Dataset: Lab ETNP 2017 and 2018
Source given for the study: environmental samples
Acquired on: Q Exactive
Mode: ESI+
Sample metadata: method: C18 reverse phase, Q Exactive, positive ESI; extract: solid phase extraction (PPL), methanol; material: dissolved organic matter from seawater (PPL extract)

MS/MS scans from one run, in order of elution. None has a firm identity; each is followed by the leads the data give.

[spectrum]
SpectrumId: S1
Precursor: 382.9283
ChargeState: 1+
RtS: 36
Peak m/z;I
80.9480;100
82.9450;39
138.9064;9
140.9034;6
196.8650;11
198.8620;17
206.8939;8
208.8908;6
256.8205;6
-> Reads as inorganic or metal-containing ion.

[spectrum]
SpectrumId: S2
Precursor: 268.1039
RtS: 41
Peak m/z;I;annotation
136.0618;100;C5H6N5+
268.1051;16;precursor
-> C10H14N5O4+; most likely C10H13N5O4 as [M+H]+. No structure assigned.
Chance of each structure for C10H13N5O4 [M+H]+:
  Adenosine, Nc1ncnc2c1ncn2C1OC(CO)C(O)C1O: 0.26
  2-(hydroxymethyl)-5-(2-imino-1H-purin-9-yl)oxolane-3,4-diol, N=c1nc2c(c[nH]1)ncn2C1OC(CO)C(O)C1O: 0.08
  2-(6-aminopurin-9-yl)-5-methoxyoxolane-3,4-diol, COC1OC(n2cnc3c(N)ncnc32)C(O)C1O: 0.06
  other: 0.60

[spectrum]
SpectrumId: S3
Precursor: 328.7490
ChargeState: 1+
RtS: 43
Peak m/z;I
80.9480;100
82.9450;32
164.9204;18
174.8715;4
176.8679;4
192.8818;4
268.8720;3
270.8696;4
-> Reads as inorganic or metal-containing ion.

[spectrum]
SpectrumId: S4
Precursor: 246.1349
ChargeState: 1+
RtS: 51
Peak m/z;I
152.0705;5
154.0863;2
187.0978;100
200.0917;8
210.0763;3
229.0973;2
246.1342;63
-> No confident formula. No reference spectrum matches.

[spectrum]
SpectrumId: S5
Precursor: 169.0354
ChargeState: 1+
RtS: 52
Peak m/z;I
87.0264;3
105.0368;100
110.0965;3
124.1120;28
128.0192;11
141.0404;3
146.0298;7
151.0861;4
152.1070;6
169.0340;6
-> No confident formula. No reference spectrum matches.

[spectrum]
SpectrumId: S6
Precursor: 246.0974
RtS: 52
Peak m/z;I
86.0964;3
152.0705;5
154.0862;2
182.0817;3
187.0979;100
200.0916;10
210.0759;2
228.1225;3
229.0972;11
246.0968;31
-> Precursor loses CH2O2 to 200.0916. By mass alone: 152.0705 C8H10NO2+. No confident formula. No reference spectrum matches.

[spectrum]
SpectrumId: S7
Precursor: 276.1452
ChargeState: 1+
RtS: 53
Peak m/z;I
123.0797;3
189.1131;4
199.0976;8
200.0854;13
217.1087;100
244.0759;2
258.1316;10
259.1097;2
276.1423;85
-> No confident formula. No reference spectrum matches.

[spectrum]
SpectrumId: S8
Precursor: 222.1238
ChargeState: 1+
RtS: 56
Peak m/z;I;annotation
121.0761;8;C7H9N2+
163.0862;7;C9H11N2O+ loss of C2H5NO
176.1069;7;
177.1022;5;C10H13N2O+ loss of CH3NO
180.1134;11;C9H14N3O+ loss of C2H2O
180.9823;7;
198.9924;5;
204.1021;11;
205.0975;6;C11H13N2O2+ loss of NH3
222.1248;100;precursor
-> Best ion formula, uncertain: C11H16N3O2+.

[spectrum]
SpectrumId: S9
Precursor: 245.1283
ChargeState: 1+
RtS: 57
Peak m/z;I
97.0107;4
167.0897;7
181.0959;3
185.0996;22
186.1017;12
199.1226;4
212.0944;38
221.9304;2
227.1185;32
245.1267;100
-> Precursor loses H2O to 227.1185, CH2O2 to 199.1226. No confident formula. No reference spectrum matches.

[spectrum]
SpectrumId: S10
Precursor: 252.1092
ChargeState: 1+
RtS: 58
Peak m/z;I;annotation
99.0439;3;
117.0546;8;C5H9O3+
136.0618;100;C5H6N5+
165.1023;3;
176.1063;3;
177.1153;7;
193.0977;4;
205.0973;2;
206.1316;3;
235.1087;2;
-> [M+H]+ of C10H13N5O3; best candidate, uncertain: Deoxyadenosine, Nc1ncnc2c1ncn2C1CC(O)C(CO)O1.
Chance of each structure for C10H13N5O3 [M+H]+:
  Deoxyadenosine, Nc1ncnc2c1ncn2C1CC(O)C(CO)O1: 0.55
  5'-deoxyadenosine, CC1OC(n2cnc3c(N)ncnc32)C(O)C1O: 0.05
  other: 0.40

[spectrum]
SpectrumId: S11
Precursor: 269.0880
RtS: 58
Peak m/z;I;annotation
136.0618;67;
137.0460;100;C5H5N4O+
137.0662;51;
-> [M+H]+ of C10H12N4O5, probably Inosine, O=c1nc[nH]c2c1ncn2C1OC(CO)C(O)C1O. Class: Purine nucleosides.
Chance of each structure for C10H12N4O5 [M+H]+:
  Inosine, O=c1nc[nH]c2c1ncn2C1OC(CO)C(O)C1O: 0.78
  Allopurinol riboside, OCC1OC(n2ncc3c(O)ncnc32)C(O)C1O: 0.12
  other: 0.10

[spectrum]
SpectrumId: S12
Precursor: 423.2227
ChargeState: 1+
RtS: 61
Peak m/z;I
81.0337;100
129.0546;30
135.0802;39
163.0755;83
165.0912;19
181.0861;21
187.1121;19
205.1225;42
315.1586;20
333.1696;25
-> By mass alone: 165.0912 C10H13O2+, 135.0802 C9H11O+, 129.0546 C6H9O3+, 81.0337 C5H5O+. No confident formula. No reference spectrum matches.

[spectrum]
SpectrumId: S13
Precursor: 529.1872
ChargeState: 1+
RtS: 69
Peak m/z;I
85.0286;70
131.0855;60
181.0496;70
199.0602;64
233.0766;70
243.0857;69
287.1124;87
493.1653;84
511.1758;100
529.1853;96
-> Precursor loses H2O to 511.1758, 2 H2O to 493.1653. By mass alone: 131.0855 C10H11+, 85.0286 C4H5O2+. No confident formula. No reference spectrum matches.

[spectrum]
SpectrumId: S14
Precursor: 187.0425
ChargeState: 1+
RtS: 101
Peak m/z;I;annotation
85.0106;5;C4H5S+
88.0216;11;
91.0543;8;C7H7+ loss of CH4O3S
95.0490;6;C6H7O+ loss of C2H4O2S
101.0056;100;C4H5OS+ loss of C4H6O2
119.0493;5;C8H7O+ loss of H4O2S
120.0570;38;C8H8O+•
123.0263;14;C7H7S+ loss of CH2O2 + H2O
163.9400;5;
187.0423;72;precursor
-> Best ion formula, uncertain: C8H11O3S+.

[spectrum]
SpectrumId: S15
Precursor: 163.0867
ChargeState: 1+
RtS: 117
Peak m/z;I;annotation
80.9452;3;
108.0808;16;C7H10N+ loss of C2HNO
116.9662;8;
120.0444;5;C7H6NO+ loss of C2H5N
135.0915;3;C8H11N2+ loss of CO
136.0755;2;C8H10NO+ loss of HCN
139.9821;20;
145.0760;22;C9H9N2+ loss of H2O
146.0602;3;C9H8NO+ loss of NH3
163.0866;100;precursor
-> C9H11N2O+; most likely C9H10N2O as [M+H]+. No structure assigned.
Chance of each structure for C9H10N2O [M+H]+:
  3-methyl-7,8-dihydro-6H-1,6-naphthyridin-5-one, Cc1cnc2c(c1)C(=O)NCC2: 0.13
  4-methyl-7,8-dihydro-6H-1,6-naphthyridin-5-one, Cc1ccnc2c1C(=O)NCC2: 0.07
  other: 0.80

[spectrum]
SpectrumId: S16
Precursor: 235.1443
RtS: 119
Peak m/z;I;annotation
136.1120;9;C9H14N+ loss of C4H5NO2
189.1021;2;C11H13N2O+ loss of C2H6O
190.0866;2;C11H12NO2+ loss of C2H7N
190.1222;1;C12H16NO+ loss of CH3NO
191.1178;3;C11H15N2O+ loss of C2H4O
207.1129;1;C11H15N2O2+ loss of C2H4
217.0981;12;
217.1337;6;C13H17N2O+ loss of H2O
218.0811;1;
235.1449;100;precursor
-> Composition C13H19N2O2+; not identified further. Another ion of the same compound would help confirm this.

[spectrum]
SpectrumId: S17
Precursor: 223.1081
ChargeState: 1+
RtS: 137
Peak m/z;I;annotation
123.0808;4;C8H11O+
136.0758;3;C8H10NO+ loss of C3H5NO2
164.0712;4;C9H10NO2+ loss of C2H5NO
178.0862;7;C10H12NO2+ loss of CH3NO
179.1184;4;C10H15N2O+ loss of CO2
187.1233;10;
205.0973;49;C11H13N2O2+ loss of H2O
205.1340;28;
206.0805;6;C11H12NO3+ loss of NH3
223.1089;100;precursor
-> C11H15N2O3+; most likely C11H14N2O3 as [M+H]+. No structure assigned.

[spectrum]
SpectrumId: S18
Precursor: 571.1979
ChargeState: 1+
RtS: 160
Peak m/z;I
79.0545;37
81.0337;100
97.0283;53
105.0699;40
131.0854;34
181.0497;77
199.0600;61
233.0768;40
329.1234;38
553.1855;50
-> Formula candidates: C21H35N2O16+, score 0.56; C33H31O9+, score 0.43. If right, neutral C21H34N2O16, [M+H]+. Assuming C21H35N2O16+: peaks explained: 329.1234 C15H21O8+, 233.0768 C8H13N2O6+, 199.0600 C9H11O5+, 181.0497 C9H9O4+, 131.0854 C10H11+, 105.0699 C8H9+, 97.0283 C5H5O2+, 81.0337 C5H5O+, 79.0545 C6H7+. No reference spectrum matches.

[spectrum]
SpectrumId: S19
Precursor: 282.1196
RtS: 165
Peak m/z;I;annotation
88.0869;62;C3H10N3+
141.0659;85;C6H9N2O2+
204.1019;20;
219.0881;55;C10H11N4O2+ loss of CH5NO2
236.1130;35;
237.1234;37;
254.1245;100;C10H16N5O3+ loss of CO
264.1603;45;
264.1961;21;
265.1181;51;
-> C11H16N5O4+; most likely C11H15N5O4 as [M+H]+. No structure assigned.

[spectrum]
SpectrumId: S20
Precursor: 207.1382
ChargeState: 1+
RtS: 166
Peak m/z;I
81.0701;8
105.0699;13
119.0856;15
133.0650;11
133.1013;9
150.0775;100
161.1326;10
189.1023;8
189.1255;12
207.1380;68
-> Composition C13H19O2+; not identified further.

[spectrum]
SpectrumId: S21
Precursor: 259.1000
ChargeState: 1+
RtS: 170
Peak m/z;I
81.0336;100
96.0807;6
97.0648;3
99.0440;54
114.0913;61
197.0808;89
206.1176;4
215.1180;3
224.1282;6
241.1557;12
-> By mass alone: 99.0440 C5H7O2+, 81.0336 C5H5O+. No confident formula. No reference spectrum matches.

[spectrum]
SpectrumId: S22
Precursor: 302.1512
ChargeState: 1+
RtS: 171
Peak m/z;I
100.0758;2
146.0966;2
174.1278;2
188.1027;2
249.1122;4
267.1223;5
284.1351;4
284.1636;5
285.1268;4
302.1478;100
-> By mass alone: 174.1278 C12H16N+, 146.0966 C10H12N+, 100.0758 C5H10NO+. No confident formula. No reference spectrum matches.

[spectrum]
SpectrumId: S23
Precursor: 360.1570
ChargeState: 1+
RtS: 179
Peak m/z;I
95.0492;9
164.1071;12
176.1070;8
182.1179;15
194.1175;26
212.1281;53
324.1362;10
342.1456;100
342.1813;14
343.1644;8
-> Precursor loses H2O to 342.1456, 2 H2O to 324.1362. By mass alone: 164.1071 C10H14NO+, 95.0492 C6H7O+. Formula candidates: C16H27NO6P+, score 0.33; C21H23NNaO3+, score 0.12. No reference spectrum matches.

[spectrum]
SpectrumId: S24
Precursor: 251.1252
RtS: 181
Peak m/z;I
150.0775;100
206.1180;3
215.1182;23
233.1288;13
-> By mass alone: 150.0775 C6H8N5+. Formula candidates: C10H15N6O2+, score 0.20. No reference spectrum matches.

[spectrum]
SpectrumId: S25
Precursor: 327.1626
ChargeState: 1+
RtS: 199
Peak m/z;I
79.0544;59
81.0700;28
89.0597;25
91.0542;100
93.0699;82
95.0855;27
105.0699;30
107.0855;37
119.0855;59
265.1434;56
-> Formula candidates: C17H27O4S+, score 0.85. If right, neutral C17H26O4S, [M+H]+. Assuming C17H27O4S+: peaks explained: 265.1434 C15H21O4+, 119.0855 C9H11+, 107.0855 C8H11+, 105.0699 C8H9+, 95.0855 C7H11+, 93.0699 C7H9+, 91.0542 C7H7+, 81.0700 C6H9+, 79.0544 C6H7+. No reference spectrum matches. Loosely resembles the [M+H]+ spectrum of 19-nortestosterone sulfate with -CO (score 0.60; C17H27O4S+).

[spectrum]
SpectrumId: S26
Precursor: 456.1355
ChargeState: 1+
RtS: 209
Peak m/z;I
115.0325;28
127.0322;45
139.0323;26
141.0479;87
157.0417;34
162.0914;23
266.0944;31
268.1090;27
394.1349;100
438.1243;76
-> Precursor loses H2O to 438.1243. No confident formula. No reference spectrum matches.

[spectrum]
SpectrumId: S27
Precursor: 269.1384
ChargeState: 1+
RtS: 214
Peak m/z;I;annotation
97.0648;82;C6H9O+
123.0803;55;C8H11O+
124.0757;100;
125.0597;52;C7H9O2+
128.0704;50;
210.1122;51;
233.1169;49;C14H17O3+ loss of 2 H2O
234.1124;70;
251.1257;84;
252.1217;49;
-> C14H21O5+; most likely C14H20O5 as [M+H]+. No structure assigned. A better scan would help confirm this.

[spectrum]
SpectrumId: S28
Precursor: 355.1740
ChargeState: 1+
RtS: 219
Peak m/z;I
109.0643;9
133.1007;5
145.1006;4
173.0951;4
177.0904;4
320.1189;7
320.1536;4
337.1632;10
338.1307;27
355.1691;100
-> Precursor loses H2O to 337.1632. By mass alone: 109.0643 C7H9O+. No confident formula. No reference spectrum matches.

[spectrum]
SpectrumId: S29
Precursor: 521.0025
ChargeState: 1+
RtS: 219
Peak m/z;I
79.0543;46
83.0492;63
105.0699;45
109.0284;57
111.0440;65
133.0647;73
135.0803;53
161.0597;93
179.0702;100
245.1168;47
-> By mass alone: 135.0803 C9H11O+, 111.0440 C6H7O2+, 109.0284 C6H5O2+, 105.0699 C8H9+, 83.0492 C5H7O+, 79.0543 C6H7+. No confident formula. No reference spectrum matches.

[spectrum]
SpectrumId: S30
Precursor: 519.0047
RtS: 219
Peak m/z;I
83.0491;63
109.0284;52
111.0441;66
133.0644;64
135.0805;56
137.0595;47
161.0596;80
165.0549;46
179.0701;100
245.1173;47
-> By mass alone: 135.0805 C9H11O+, 133.0644 C9H9O+, 111.0441 C6H7O2+, 109.0284 C6H5O2+, 83.0491 C5H7O+. Formula candidates: C24H17BrNaO7+, score 0.11. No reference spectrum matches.

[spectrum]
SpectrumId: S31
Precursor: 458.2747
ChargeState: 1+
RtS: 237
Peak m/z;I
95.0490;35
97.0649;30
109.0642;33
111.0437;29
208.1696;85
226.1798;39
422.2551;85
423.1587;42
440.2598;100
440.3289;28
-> By mass alone: 111.0437 C6H7O2+, 97.0649 C6H9O+, 95.0490 C6H7O+. No confident formula. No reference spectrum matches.

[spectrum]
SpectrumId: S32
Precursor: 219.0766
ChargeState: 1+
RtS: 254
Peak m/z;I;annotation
110.0599;7;C6H8NO+
147.0552;47;C8H7N2O+ loss of C3H4O2
159.0800;2;
159.1169;2;
173.0964;2;
173.1322;2;
174.0911;4;
201.0663;4;C11H9N2O2+ loss of H2O
201.1022;2;
219.0767;100;precursor
-> [M+H]+ of C11H10N2O3; a weak lead is O=C(O)CCn1cnc2ccccc2c1=O or something close to it.
Chance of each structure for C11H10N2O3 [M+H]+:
  O=C(O)CCn1cnc2ccccc2c1=O: 0.13
  other: 0.87

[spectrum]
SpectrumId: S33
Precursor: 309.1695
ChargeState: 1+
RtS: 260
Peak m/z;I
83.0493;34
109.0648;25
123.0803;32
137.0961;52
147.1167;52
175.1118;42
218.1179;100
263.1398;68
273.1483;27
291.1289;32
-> Precursor loses 2 H2O to 273.1483, C6H10O5 to 147.1167. By mass alone: 147.1167 C11H15+, 137.0961 C9H13O+, 123.0803 C8H11O+, 109.0648 C7H9O+, 83.0493 C5H7O+. No confident formula. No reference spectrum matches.

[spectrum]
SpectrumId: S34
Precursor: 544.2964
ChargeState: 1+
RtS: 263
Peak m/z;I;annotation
75.0442;32;C3H7O2+
85.0285;26;C4H5O2+
97.0649;27;C6H9O+
99.0440;64;C5H7O2+
101.0597;31;C5H9O2+
111.0439;29;C6H7O2+
125.0598;63;C7H9O2+
157.0863;100;C8H13O3+
189.1118;27;C9H17O4+
317.1582;66;
-> Best ion formula, uncertain: C23H46NO13+.
